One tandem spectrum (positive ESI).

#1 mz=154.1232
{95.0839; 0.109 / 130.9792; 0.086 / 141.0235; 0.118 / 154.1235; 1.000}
Tentative composition C9H16NO+. Observed at 1.0 min.

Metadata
Sample origin: Homo sapiens
Mass spectrometer: maXis impact HD
Material: stool (fecal swab)
Extract: 90% ethanol-water
Method: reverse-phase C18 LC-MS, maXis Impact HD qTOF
Dataset: American Gut Phase 1 - Metabolomics
Tags: human, stool, fecal, metabolome
Repository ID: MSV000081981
